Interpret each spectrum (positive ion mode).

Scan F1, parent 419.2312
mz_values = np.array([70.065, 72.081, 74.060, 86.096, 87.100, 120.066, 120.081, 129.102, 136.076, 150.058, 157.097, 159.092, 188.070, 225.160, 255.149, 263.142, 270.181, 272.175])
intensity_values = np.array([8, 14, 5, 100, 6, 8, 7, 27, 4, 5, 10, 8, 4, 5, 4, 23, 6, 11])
label = ["C4H8N+", "C4H10N+", "C3H8NO+", "C5H12N+", "", "C4H10NO3+", "C8H10N+", "C6H13N2O+", "C8H10NO+", "C5H12NO2S+", "C7H13N2O2+", "C10H11N2+", "C11H10NO2+", "C12H21N2O2+", "", "C11H23N2O3S+", "C13H24N3O3+", "C16H22N3O+"]
ID: Likely formula C18H34N4O5S ([M+H]+, ion C18H35N4O5S+). This scan alone may not settle the call. Confidence 0.76. RT 2.6 min.
Possible structures for C18H34N4O5S [M+H]+ (probability): CCC(C)C(NC(=O)CN)C(=O)NC(C(=O)NC(CCSC)C(=O)O)C(C)C (in silico), p=13%; not listed, p=87%

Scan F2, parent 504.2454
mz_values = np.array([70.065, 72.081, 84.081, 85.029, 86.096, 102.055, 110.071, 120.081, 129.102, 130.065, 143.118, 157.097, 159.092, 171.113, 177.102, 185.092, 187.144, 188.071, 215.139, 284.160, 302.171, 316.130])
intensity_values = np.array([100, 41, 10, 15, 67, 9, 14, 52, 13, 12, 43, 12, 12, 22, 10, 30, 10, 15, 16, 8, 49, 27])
label = ["C4H8N+", "C4H10N+", "C5H10N+", "C4H5O2+", "C5H12N+", "C4H8NO2+", "C5H8N3+", "C8H10N+", "C6H13N2O+", "C9H8N+", "C7H15N2O+", "C7H13N2O2+", "C10H11N2+", "C8H15N2O2+", "C10H13N2O+", "C8H13N2O3+", "C9H19N2O2+", "C11H10NO2+", "C10H19N2O3+", "C13H22N3O4+", "C13H24N3O5+", "C16H18N3O4+"]
ID: Best ion formula, uncertain: C24H34N5O7+. Confidence 0.67. RT 2.7 min.

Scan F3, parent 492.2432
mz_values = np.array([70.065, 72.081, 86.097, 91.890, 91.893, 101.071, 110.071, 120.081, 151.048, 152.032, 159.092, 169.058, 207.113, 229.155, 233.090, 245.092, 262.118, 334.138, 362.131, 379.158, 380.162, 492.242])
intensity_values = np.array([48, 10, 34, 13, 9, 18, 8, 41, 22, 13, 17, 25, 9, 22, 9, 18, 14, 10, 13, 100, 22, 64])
label = ["C4H8N+", "C4H10N+", "C5H12N+", "", "", "C4H9N2O+", "C5H8N3+", "C8H10N+", "C5H8N2NaO2+", "C5H7NNaO3+", "C10H11N2+", "C5H10N2NaO3+", "C11H15N2O2+", "C11H21N2O3+", "C10H14N2NaO3+", "C13H13N2O3+", "C13H16N3O3+", "C14H21N3NaO5+", "", "C15H24N4NaO6+", "", "C21H35N5NaO7+ precursor"]
ID: Likely formula C21H35N5O7 ([M+Na]+, ion C21H35N5NaO7+). This scan alone may not settle the call. Confidence 0.85. RT 2.8 min.

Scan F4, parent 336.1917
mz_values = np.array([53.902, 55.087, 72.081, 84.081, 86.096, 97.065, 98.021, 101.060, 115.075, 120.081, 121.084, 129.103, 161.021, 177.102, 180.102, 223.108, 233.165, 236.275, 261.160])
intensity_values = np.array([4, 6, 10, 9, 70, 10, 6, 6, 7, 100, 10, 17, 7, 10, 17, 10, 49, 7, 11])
label = ["", "", "C4H10N+", "C5H10N+", "C5H12N+", "C6H9O+", "", "C5H9O2+", "C6H11O2+", "C8H10N+", "", "C6H13N2O+", "", "C10H13N2O+", "C10H14NO2+", "C11H15N2O3+", "C14H21N2O+", "", "C15H21N2O2+ loss of C2H5NO2"]
ID: Tentatively Leu-Phe-Gly, CC(C)CC(N)C(=O)NC(Cc1ccccc1)C(=O)NCC(=O)O or a related isomer (C17H25N3O4, [M+H]+). Confidence 0.52. RT 2.9 min.
Possible structures for C17H25N3O4 [M+H]+ (probability): Leu-Phe-Gly, CC(C)CC(N)C(=O)NC(Cc1ccccc1)C(=O)NCC(=O)O, p=27%; Ile-Phe-Gly, CCC(C)C(N)C(=O)NC(Cc1ccccc1)C(=O)NCC(=O)O, p=7%; not listed, p=66%

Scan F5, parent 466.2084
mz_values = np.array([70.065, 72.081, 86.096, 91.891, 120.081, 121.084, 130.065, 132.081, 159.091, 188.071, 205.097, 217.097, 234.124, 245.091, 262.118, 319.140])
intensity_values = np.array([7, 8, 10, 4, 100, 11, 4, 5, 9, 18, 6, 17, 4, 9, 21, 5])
label = ["C4H8N+", "C4H10N+", "C5H12N+", "", "C8H10N+", "", "C9H8N+", "C9H10N+", "C10H11N2+", "C11H10NO2+", "C11H13N2O2+", "C12H13N2O2+", "C12H16N3O2+", "", "C13H16N3O3+", "C15H19N4O4+"]
ID: Tentatively NC(=O)CC(NC(=O)C(N)Cc1ccccc1)C(=O)NC(Cc1c[nH]c2ccccc12)C(=O)O or a related isomer (C24H27N5O5, [M+H]+). Confidence 0.61. RT 3.0 min.
Possible structures for C24H27N5O5 [M+H]+ (probability): NC(=O)CC(NC(=O)C(N)Cc1ccccc1)C(=O)NC(Cc1c[nH]c2ccccc12)C(=O)O, p=61%; not listed, p=39%

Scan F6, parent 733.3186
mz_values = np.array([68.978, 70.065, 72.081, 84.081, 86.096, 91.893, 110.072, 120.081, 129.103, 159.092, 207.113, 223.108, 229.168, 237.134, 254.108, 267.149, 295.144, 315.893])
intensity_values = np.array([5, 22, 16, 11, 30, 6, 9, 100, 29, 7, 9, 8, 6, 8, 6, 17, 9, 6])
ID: Fragments with one fitting formula: 159.092 C10H11N2+, 129.103 C6H13N2O+, 120.081 C8H10N+, 110.072 C5H8N3+, 86.096 C5H12N+, 84.081 C5H10N+, 72.081 C4H10N+, 70.065 C4H8N+. RT 3.0 min.

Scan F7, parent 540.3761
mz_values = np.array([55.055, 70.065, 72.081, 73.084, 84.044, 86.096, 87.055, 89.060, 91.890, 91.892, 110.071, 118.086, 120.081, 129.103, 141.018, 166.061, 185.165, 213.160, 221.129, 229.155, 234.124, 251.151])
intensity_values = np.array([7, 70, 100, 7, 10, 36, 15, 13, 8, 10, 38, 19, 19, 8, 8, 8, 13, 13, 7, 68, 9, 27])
label = ["C4H7+", "C4H8N+", "C4H10N+", "", "C4H6NO+", "C5H12N+", "C3H7N2O+", "", "", "", "C5H8N3+", "C5H12NO2+", "C8H10N+", "C6H13N2O+", "C6H5O4+", "C7H8N3O2+", "C10H21N2O+", "C11H21N2O2+", "C12H17N2O2+", "C11H21N2O3+", "C12H16N3O2+", "C12H19N4O2+"]
ID: Likely formula C27H49N5O6 ([M+H]+, ion C27H50N5O6+). This scan alone may not settle the call. Confidence 0.91. RT 3.1 min.

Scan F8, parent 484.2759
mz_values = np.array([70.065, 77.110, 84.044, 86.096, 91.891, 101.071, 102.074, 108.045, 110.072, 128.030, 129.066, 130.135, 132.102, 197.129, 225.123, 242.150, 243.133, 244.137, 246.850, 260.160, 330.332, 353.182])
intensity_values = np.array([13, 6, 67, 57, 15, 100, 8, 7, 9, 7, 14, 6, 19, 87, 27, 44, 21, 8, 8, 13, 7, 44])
label = ["C4H8N+", "", "C4H6NO+", "C5H12N+", "", "C4H9N2O+", "", "C6H6NO+", "C5H8N3+", "", "C5H9N2O2+", "", "C6H14NO2+", "C10H17N2O2+", "C11H17N2O3+", "C11H20N3O3+", "C11H19N2O4+", "", "", "C11H22N3O4+", "", "C16H25N4O5+"]
ID: Likely formula C22H37N5O7 ([M+H]+, ion C22H38N5O7+). This scan alone may not settle the call. Confidence 0.72. RT 3.1 min.

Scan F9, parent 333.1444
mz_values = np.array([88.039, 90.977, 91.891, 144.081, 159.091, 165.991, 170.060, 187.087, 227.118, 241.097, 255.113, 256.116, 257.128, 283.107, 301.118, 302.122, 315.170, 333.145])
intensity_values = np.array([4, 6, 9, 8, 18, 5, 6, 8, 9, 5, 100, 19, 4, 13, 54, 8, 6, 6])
label = ["C3H6NO2+", "", "", "C10H10N+", "C10H11N2+", "", "C11H8NO+", "C11H11N2O+", "C14H15N2O+", "C14H13N2O2+ loss of C3H8O3", "C15H15N2O2+ loss of C2H6O3", "", "C15H17N2O2+ loss of C2H4O3", "C16H15N2O3+ loss of CH6O2", "C16H17N2O4+ loss of CH4O", "", "", "C17H21N2O5+ precursor"]
ID: Likely formula C17H20N2O5 ([M+H]+, ion C17H21N2O5+). Confidence 0.74. RT 3.2 min.

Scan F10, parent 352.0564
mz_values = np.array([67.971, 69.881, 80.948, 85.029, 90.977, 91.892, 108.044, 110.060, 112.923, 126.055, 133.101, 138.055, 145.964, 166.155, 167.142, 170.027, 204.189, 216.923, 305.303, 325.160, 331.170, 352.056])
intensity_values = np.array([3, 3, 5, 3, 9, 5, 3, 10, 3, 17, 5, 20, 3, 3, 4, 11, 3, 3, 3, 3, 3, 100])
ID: Candidate ion formulas, none certain: C15H12F2N3O3S+ (score 0.91, explains 52%). Assuming C15H12F2N3O3S+: main product ions: 170.027 C7H8NO2S+, 126.055 C6H8NO2+, 110.060 C6H8NO+, 108.044 C6H6NO+, 85.029 C4H5O2+. RT 3.5 min.

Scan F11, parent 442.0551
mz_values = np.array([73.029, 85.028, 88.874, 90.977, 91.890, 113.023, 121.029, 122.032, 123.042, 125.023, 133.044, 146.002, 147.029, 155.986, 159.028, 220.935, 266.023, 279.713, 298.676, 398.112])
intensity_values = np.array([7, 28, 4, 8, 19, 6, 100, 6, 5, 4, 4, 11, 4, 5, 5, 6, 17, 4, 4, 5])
label = ["C3H5O2+", "C4H5O2+", "", "", "", "C5H5O3+", "C7H5O2+", "", "", "C6H5O3+", "", "C3H4N3O2S+", "C5H7O5+", "C4H2N3O2S+", "C6H7O5+", "", "C10H8N3O4S+", "", "", ""]
ID: Tentatively Tizoxanide glucuronide, O=C(Nc1ncc([N+](=O)[O-])s1)c1ccccc1OC1OC(C(=O)O)C(O)C(O)C1O or a related isomer (C16H15N3O10S, [M+H]+). Confidence 0.68. RT 3.5 min.
Possible structures for C16H15N3O10S [M+H]+ (probability): Tizoxanide glucuronide, O=C(Nc1ncc([N+](=O)[O-])s1)c1ccccc1OC1OC(C(=O)O)C(O)C(O)C1O, p=68%; O=COC1OC(Oc2ccccc2C(=O)Nc2ncc([N+](=O)[O-])s2)C(O)C(O)C1O, p=4%; not listed, p=28%

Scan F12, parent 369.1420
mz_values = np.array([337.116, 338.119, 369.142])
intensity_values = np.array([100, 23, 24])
label = ["C17H18N2NaO4+ loss of CH4O", "", "C18H22N2NaO5+ precursor"]
ID: Best ion formula, uncertain: C18H22N2NaO5+. This ion alone may not settle the call. Confidence 0.73. RT 3.6 min.

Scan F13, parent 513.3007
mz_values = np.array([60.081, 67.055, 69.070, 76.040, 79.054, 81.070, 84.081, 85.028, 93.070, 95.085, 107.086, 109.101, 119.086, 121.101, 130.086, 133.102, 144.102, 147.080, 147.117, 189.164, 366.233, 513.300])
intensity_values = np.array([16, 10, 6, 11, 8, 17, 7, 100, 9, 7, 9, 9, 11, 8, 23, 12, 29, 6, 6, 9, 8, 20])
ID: Fragments with one fitting formula: 147.117 C11H15+, 144.102 C7H14NO2+, 133.102 C10H13+, 130.086 C6H12NO2+, 121.101 C9H13+, 119.086 C9H11+, 109.101 C8H13+, 107.086 C8H11+, 95.085 C7H11+, 93.070 C7H9+, 85.028 C4H5O2+, 84.081 C5H10N+, 81.070 C6H9+, 79.054 C6H7+, 76.040 C2H6NO2+, 69.070 C5H9+, 67.055 C5H7+, 60.081 C3H10N+. RT 3.7 min.

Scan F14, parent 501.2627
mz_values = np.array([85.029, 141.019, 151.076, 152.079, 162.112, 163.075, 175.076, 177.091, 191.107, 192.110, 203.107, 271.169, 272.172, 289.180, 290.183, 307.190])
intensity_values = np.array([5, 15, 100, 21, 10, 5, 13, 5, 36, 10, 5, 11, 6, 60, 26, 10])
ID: Fragments with one fitting formula: 162.112 C7H16NO3+, 151.076 C9H11O2+, 141.019 C6H5O4+, 85.029 C4H5O2+. Candidate ion formulas, none certain: C24H41N2O7S+ (score 0.20, explains 88%). RT 3.8 min.

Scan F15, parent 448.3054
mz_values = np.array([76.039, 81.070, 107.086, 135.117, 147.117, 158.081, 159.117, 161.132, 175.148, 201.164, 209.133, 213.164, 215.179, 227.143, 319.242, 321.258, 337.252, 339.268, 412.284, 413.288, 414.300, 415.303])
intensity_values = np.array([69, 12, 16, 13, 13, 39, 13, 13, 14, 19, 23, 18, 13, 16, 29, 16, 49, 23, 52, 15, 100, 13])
label = ["C2H6NO2+", "C6H9+", "C8H11+", "C10H15+", "C11H15+", "C7H12NO3+", "C12H15+", "C12H17+", "C13H19+", "C15H21+", "C16H17+", "C16H21+", "C16H23+", "C16H19O+", "C24H31+", "C24H33+", "C24H33O+", "C24H35O+", "C26H38NO3+ loss of 2 H2O", "", "", ""]
ID: Composition C26H42NO5+; not identified further. Class: Steroids and steroid derivatives. Confidence 1.00. RT 3.9 min.

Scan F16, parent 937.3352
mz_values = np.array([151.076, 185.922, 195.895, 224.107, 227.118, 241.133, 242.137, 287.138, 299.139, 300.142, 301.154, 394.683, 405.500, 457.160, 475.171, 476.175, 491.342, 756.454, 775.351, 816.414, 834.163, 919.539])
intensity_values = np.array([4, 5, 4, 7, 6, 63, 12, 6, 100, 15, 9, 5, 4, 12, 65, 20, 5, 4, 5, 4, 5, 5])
label = ["C9H11O2+", "", "", "C15H14NO+", "C14H15N2O+", "C15H17N2O+", "", "C16H19N2O3+", "C17H19N2O3+", "", "", "", "", "", "", "", "C35H43N2+", "", "", "", "", ""]
ID: Tentatively Bilirubin diglucuronide, C=CC1=C(C)C(=Cc2[nH]c(Cc3[nH]c(C=C4NC(=O)C(C)=C4C=C)c(C)c3CCC(=O)OC3OC(C(=O)O)C(O)C(O)C3O)c(CCC(=O)OC3OC(C(=O)O)C(O)C(O)C3O)c2C)NC1=O or a related isomer (C45H52N4O18, [M+H]+). Confidence 0.52. RT 3.9 min.
Possible structures for C45H52N4O18 [M+H]+ (probability): Bilirubin diglucuronide, C=CC1=C(C)C(=Cc2[nH]c(Cc3[nH]c(C=C4NC(=O)C(C)=C4C=C)c(C)c3CCC(=O)OC3OC(C(=O)O)C(O)C(O)C3O)c(CCC(=O)OC3OC(C(=O)O)C(O)C(O)C3O)c2C)NC1=O, p=27%; C=CC1=C(C)C(=Cc2[nH]c(Cc3[nH]c(C=C4NC(=O)C(C)=C4C=C)c(C)c3CCC(=O)OC3C(O)C(O)OC(C(=O)O)C3O)c(CCC(=O)OC3C(O)C(O)OC(C(=O)O)C3O)c2C)NC1=O, p=3%; not listed, p=70%

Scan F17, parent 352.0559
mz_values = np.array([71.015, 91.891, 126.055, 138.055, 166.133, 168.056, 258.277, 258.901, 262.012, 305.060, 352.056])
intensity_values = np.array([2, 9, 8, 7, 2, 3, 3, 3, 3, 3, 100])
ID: Fragments with one fitting formula: 168.056 C10H6N3+, 138.055 C7H8NO2+, 126.055 C6H8NO2+. RT 3.9 min.

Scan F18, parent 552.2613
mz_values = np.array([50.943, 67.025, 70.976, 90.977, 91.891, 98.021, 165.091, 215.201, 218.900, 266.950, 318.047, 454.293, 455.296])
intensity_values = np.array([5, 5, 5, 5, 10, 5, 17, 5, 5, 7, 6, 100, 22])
label = ["", "", "", "", "", "C2H5NNaO2+", "C10H13O2+", "C13H27O2+", "", "", "", "C26H41NNaO4+ loss of H2O4S", ""]
ID: Likely formula C26H43NO8S ([M+Na]+, ion C26H43NNaO8S+). This ion alone may not settle the call. Confidence 0.78. RT 3.9 min.

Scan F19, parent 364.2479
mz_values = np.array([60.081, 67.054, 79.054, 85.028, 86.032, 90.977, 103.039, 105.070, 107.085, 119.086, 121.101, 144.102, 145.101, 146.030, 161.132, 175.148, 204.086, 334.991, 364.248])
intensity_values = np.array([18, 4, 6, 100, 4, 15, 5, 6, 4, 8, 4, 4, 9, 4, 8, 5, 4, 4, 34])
label = ["C3H10N+", "C5H7+", "C6H7+", "C4H5O2+", "", "", "C4H7O3+", "C8H9+", "C8H11+", "C9H11+", "C9H13+", "C7H14NO2+", "C11H13+", "", "C12H17+", "C13H19+", "", "", "C21H34NO4+ precursor"]
ID: A weak lead: CAR 14:4, C21H33NO4, [M+H]+. Confidence 0.59. RT 4.2 min.

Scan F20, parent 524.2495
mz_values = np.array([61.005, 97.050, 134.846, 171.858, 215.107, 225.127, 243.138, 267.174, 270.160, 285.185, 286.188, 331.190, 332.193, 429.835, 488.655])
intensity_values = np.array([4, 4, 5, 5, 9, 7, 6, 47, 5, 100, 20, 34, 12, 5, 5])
label = ["", "", "", "", "C14H15O2+", "C16H17O+", "C16H19O2+", "C19H23O+", "", "C19H25O2+", "", "C20H27O4+", "", "", ""]
ID: Likely formula C26H34O10 ([M+NH4]+, ion C26H38NO10+). Class: Prenol lipids. Confidence 0.87. RT 4.2 min.

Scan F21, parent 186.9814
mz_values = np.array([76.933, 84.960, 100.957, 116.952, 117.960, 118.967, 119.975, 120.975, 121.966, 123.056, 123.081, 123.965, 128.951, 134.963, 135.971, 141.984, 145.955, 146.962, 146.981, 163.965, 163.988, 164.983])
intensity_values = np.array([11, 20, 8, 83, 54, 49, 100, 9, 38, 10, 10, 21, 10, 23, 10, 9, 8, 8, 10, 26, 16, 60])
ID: Likely inorganic or metal-containing ion. Confidence 0.80. RT 4.4 min.

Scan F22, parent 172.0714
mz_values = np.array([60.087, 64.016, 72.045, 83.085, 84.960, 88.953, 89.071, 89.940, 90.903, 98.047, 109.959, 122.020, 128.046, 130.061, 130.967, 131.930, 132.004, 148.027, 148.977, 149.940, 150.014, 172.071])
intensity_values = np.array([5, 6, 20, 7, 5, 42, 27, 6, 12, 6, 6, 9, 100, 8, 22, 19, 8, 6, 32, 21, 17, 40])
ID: [M+H]+ of C6H9N3O3, probably Metronidazole, Cc1ncc([N+](=O)[O-])n1CCO. RT 4.5 min.

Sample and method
Source: Homo sapiens
Instrument: Q Exactive
Preparation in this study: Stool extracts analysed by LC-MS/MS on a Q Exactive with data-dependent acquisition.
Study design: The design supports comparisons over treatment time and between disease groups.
This injection: clinical group: Crohn's disease; time: week 0; material: feces
Data set: Untargeted Metabolomics Samples UCSD
Accession: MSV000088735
